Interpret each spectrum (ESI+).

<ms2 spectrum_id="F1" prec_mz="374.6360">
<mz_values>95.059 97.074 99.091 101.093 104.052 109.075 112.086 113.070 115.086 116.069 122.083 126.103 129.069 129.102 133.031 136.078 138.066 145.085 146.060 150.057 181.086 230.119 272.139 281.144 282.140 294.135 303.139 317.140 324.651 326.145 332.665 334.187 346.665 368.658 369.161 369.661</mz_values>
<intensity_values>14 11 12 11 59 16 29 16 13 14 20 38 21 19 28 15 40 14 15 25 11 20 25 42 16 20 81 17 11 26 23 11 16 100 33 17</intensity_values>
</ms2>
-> By mass alone: 116.069 C5H10NO2+, 115.086 C5H11N2O+, 99.091 C5H11N2+. Formula: undetermined. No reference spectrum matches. RT = 239 s

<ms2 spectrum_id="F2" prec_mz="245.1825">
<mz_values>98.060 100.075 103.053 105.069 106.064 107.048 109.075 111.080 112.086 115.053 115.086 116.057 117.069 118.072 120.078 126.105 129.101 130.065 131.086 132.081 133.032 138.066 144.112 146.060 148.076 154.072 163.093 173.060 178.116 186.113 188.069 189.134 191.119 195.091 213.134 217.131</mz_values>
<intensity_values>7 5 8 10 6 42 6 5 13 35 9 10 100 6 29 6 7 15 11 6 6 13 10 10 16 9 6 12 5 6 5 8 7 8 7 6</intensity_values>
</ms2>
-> Ion formula probably C12H25N2O3+. Possibly formed in the source. RT = 249 s.
Annotated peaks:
- 98.060 C5H8NO+
- 100.075 C5H10NO+
- 103.053 C8H7+
- 105.069 C8H9+
- 106.064 C7H8N+
- 107.048 C7H7O+
- 109.075 C6H9N2+
- 111.080 C7H11O+
- 115.053 C9H7+
- 115.086 C5H11N2O+
- 117.069 C9H9+
- 120.078 C8H10N+
- 129.101 C6H13N2O+
- 130.065 C9H8N+
- 131.086 C10H11+
- 132.081 C9H10N+
- 186.113 C9H16NO3+ loss of C3H9N

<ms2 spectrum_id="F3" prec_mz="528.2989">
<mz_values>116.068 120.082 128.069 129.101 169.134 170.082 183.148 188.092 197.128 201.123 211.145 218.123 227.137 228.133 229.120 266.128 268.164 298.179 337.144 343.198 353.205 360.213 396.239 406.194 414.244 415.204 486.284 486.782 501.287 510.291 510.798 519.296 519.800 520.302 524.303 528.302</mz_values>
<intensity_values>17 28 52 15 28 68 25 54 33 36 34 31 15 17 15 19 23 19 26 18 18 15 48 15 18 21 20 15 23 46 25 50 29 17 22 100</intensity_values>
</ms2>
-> Mass differences fit H2O to 510.291, HCN to 501.287. By mass alone: 169.134 C9H17N2O+, 116.068 C5H10NO2+. Formula: undetermined. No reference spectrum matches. RT = 250 s

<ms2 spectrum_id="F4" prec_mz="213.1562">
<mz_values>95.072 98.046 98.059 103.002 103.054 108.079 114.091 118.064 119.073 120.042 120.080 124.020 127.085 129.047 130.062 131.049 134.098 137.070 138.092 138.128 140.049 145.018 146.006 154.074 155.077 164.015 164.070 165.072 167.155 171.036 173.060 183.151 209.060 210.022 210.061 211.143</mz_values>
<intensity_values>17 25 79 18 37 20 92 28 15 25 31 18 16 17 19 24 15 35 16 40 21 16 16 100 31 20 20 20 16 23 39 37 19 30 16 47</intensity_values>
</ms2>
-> Composition C11H21N2O2+; not identified further. A better scan would help confirm this. RT = 256 s

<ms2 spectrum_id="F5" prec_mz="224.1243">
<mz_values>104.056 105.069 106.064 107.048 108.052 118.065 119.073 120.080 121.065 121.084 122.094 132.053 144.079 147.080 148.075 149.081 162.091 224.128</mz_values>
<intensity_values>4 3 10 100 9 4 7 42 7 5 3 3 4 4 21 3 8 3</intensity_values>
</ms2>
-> Ion formula probably C12H18NO3+. A better scan would help confirm this. RT = 258 s.
Annotated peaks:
- 106.064 C7H8N+
- 107.048 C7H7O+
- 118.065 C8H8N+
- 120.080 C8H10N+
- 121.065 C8H9O+
- 147.080 C10H11O+ loss of C2H7NO2
- 148.075 C9H10NO+ loss of C3H8O2
- 162.091 C10H12NO+ loss of C2H6O2
- 224.128 precursor

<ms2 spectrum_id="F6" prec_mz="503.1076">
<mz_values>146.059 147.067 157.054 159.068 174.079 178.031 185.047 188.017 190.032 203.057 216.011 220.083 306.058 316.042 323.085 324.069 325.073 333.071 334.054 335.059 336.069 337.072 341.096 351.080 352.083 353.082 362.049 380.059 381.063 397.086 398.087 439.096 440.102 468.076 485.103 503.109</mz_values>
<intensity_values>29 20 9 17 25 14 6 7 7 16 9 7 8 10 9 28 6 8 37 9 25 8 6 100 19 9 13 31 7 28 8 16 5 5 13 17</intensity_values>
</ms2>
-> Likely metal adduct ion. RT = 258 s

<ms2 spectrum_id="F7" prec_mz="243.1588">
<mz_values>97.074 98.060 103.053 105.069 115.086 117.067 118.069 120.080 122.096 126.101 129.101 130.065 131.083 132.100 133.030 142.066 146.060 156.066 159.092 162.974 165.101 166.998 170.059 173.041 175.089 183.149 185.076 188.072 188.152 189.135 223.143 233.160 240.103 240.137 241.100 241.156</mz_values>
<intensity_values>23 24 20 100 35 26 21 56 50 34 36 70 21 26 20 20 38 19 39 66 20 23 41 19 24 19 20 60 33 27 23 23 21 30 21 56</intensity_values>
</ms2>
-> Formula: undetermined. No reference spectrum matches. RT = 262 s

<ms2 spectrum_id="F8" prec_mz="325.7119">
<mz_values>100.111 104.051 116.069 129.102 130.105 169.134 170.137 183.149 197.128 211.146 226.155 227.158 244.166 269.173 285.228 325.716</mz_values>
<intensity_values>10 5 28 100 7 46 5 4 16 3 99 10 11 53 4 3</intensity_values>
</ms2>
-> By mass alone: 116.069 C5H10NO2+, 100.111 C6H14N+. Formula: undetermined. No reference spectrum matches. RT = 263 s

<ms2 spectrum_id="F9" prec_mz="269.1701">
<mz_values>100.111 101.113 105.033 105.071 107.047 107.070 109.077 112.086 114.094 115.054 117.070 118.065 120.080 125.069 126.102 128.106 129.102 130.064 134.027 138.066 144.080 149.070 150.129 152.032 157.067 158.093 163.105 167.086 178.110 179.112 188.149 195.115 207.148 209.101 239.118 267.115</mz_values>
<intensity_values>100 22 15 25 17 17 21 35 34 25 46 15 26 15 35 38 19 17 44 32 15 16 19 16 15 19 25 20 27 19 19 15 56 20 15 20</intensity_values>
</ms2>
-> By mass alone: 163.105 C6H15N2O3+, 100.111 C6H14N+. Formula: undetermined. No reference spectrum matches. RT = 266 s

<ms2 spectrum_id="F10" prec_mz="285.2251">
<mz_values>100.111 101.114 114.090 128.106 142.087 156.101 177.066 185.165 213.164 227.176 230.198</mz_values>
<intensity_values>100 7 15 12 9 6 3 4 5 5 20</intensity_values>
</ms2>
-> By mass alone: 100.111 C6H14N+. Ranked ion formulas (unconfirmed): C14H29N4O2+ (score 0.10, explains 79%). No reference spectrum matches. RT = 267 s

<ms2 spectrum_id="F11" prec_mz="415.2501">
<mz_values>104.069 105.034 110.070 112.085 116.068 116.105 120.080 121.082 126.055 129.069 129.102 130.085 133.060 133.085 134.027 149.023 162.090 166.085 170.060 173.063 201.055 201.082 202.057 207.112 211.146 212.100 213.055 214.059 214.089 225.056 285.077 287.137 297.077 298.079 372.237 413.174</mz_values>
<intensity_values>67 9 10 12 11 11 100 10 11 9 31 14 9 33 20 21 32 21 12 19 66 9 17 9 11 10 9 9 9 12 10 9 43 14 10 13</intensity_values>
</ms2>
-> By mass alone: 116.068 C5H10NO2+, 104.069 C4H10NO2+. Formula: undetermined. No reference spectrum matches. RT = 270 s

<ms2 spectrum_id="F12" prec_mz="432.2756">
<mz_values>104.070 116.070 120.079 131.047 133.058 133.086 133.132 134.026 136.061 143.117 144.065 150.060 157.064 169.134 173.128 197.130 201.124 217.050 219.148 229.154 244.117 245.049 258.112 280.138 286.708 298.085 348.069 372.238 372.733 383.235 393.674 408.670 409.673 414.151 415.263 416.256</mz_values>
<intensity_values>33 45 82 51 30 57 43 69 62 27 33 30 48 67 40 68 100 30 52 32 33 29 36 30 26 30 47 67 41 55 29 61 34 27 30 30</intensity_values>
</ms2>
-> Ion formula probably C18H42NO10+. A better scan would help confirm this. Much of the strong signal is not assigned to this ion. RT = 272 s

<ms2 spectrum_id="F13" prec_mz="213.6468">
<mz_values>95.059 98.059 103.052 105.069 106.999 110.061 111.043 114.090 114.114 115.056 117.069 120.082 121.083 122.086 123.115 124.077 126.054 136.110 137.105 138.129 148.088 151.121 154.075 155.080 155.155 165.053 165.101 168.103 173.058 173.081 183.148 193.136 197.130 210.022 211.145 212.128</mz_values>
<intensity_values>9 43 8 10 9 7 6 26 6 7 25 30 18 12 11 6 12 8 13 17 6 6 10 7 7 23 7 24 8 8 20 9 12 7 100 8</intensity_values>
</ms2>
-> Formula: undetermined. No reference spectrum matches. RT = 274 s

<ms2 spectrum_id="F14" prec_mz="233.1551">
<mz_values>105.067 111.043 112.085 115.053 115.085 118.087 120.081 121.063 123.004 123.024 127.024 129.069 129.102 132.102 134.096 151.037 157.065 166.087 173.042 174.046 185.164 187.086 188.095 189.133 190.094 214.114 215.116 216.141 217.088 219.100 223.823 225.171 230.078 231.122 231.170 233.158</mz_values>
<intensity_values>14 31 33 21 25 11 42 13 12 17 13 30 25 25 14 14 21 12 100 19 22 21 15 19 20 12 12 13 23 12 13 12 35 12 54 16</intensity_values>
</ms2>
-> Formula: undetermined. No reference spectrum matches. RT = 275 s

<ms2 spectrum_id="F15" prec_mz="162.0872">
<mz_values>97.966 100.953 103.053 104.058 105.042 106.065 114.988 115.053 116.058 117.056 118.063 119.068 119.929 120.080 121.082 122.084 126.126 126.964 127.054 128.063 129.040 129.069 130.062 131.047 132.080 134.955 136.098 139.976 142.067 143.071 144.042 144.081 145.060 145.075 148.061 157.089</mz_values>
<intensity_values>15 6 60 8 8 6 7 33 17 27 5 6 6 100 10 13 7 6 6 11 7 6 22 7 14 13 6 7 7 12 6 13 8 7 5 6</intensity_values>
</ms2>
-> Mass differences fit CH4O to 130.062. By mass alone: 119.068 C5H11O3+. Formula: undetermined. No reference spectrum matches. RT = 277 s

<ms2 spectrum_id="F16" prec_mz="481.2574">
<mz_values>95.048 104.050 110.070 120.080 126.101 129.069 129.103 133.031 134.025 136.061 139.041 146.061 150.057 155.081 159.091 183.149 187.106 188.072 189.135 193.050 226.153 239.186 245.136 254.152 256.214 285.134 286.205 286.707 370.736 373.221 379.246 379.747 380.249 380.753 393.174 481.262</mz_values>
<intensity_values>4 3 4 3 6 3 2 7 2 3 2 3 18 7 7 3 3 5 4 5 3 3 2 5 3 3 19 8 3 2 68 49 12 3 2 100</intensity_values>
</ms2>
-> Ion formula probably C20H42NaO11+. This ion alone may not settle the call. Much of the strong signal is not assigned to this ion. RT = 282 s

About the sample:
Species: Photorhabdus or Xenorhabdus
Instrument: impact
Preparation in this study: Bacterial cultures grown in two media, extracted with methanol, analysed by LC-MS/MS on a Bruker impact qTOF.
Method: Bruker impact qTOF LC-MS/MS
Extract: methanol
Material: bacterial culture extract
Dataset: PhotoXeno Thai screen
MassIVE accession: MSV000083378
